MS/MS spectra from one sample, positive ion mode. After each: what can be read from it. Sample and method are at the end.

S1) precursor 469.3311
{171.135, 4}
{327.326, 3}
{329.249, 100} C22H33O2+
{343.323, 4} C21H43O3+
{386.124, 2}
{387.250, 22}
{409.228, 5}
{411.350, 17}
{451.492, 4}
Assignment: Tentative composition C28H46NaO4+. A better scan would help confirm this. Estimated probability 0.69. RT 1883 s.

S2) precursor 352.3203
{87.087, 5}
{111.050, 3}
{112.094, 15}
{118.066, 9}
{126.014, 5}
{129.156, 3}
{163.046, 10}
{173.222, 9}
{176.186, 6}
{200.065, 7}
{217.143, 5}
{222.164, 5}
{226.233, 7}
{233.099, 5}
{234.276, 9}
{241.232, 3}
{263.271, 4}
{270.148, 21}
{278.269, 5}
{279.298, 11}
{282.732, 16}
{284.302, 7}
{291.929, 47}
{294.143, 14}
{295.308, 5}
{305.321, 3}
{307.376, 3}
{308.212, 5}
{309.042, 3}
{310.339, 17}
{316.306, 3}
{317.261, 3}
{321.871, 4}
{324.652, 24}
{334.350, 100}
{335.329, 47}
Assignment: Composition C20H43NNaO2+; not identified further. This ion alone may not settle the call. Some main peaks are unassigned, so the spectrum may be mixed. RT 1884 s.

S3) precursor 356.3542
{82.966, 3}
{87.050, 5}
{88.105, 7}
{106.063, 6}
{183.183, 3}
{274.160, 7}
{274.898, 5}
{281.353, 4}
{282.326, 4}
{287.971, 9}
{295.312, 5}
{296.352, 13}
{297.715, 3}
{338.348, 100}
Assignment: Tentative composition C22H46NO2+. RT 1887 s.

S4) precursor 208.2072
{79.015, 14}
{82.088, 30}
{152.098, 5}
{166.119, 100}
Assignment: Tentative composition C14H26N+. Some main peaks are unassigned, so the spectrum may be mixed. RT 1887 s.

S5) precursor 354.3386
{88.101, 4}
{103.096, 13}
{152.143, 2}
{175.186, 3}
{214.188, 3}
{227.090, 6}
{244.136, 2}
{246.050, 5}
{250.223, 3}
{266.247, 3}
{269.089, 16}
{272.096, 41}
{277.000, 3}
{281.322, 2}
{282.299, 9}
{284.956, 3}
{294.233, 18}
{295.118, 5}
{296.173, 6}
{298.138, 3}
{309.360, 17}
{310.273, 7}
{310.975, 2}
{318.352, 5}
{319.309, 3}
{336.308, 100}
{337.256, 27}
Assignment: Tentative composition C22H44NO2+. Some main peaks are unassigned, so the spectrum may be mixed. RT 1888 s.

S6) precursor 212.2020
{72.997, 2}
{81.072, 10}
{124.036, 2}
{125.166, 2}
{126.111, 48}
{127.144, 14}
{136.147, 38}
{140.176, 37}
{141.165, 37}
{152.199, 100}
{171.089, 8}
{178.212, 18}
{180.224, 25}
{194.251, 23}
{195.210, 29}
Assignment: Tentative composition C13H26NO+. Some main peaks are unassigned, so the spectrum may be mixed. RT 1890 s.

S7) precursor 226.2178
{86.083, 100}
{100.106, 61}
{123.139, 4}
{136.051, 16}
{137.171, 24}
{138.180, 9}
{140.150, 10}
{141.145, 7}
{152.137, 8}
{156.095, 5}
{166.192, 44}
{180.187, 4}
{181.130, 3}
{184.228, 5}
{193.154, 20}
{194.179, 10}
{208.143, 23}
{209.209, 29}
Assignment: Tentative composition C14H28NO+. A better scan would help confirm this. Some main peaks are unassigned, so the spectrum may be mixed. RT 1890 s.

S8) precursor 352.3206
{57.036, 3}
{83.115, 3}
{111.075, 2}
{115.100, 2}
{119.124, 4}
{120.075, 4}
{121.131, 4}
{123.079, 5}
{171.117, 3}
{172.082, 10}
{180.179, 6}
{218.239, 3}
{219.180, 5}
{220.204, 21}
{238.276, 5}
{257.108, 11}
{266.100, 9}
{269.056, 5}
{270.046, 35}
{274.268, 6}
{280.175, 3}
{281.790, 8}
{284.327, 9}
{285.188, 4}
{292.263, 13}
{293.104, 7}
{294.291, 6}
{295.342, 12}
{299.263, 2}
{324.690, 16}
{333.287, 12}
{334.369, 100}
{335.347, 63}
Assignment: Tentative composition C20H43NNaO2+. This ion alone may not settle the call. Some main peaks are unassigned, so the spectrum may be mixed. RT 1894 s.

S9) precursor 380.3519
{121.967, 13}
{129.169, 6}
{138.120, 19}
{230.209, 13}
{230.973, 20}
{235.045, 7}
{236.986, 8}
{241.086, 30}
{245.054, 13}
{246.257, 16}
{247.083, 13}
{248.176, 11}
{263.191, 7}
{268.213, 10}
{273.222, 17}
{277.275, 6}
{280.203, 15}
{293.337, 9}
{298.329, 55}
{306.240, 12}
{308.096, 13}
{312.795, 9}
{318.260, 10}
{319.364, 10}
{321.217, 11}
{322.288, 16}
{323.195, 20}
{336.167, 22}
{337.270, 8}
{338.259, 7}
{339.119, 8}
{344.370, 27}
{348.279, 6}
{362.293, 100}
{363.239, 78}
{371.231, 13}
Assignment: Tentative composition C22H47NNaO2+. This ion alone may not settle the call. Some main peaks are unassigned, so the spectrum may be mixed. RT 1895 s.

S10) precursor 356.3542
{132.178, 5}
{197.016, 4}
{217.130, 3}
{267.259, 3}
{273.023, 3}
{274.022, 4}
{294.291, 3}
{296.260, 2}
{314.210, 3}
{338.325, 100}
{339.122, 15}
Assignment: Composition C22H46NO2+; not identified further. A better scan would help confirm this. Some main peaks are unassigned, so the spectrum may be mixed. RT 1897 s.

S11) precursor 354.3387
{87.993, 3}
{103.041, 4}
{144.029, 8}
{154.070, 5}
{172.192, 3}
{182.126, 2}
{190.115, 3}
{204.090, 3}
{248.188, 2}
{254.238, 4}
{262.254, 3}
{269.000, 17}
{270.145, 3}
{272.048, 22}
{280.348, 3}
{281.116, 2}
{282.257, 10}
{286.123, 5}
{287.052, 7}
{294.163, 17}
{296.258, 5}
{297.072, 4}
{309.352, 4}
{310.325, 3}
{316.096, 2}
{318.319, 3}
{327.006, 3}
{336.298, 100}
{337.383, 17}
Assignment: Tentative composition C22H44NO2+. Some main peaks are unassigned, so the spectrum may be mixed. RT 1898 s.

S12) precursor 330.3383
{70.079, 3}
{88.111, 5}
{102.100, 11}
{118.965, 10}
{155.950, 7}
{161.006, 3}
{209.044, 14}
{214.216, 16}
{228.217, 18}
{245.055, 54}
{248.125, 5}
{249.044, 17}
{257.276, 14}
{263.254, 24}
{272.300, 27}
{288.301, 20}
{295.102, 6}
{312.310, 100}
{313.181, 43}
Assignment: Tentative composition C20H44NO2+. Some main peaks are unassigned, so the spectrum may be mixed. RT 1899 s.

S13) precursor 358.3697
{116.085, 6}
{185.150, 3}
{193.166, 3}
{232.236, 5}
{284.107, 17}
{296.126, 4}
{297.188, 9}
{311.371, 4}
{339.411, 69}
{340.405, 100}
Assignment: Tentative composition C22H48NO2+. RT 1901 s.

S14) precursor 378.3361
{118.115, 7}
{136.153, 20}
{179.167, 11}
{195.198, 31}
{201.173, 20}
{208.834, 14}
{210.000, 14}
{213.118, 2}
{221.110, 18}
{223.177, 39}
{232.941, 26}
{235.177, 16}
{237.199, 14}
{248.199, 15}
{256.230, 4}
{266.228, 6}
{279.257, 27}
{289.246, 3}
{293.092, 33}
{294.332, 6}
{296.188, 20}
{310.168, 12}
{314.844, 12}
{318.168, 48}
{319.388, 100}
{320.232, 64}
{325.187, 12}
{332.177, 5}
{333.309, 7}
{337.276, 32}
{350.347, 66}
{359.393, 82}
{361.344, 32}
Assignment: Tentative composition C22H45NNaO2+. This ion alone may not settle the call. Some main peaks are unassigned, so the spectrum may be mixed. RT 1902 s.

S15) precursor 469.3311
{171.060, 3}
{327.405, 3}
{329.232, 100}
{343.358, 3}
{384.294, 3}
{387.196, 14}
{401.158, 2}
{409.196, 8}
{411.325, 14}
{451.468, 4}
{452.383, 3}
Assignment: Tentative composition C28H46NaO4+. A better scan would help confirm this. Some main peaks are unassigned, so the spectrum may be mixed. RT 1902 s.

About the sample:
Organism or sample type: Homo sapiens
Instrument: LTQ Orbitrap Velos
This injection: strain: HEK293T; material: cells; time: 48 h; treatment: viral protein NSP8 plasmid
Title: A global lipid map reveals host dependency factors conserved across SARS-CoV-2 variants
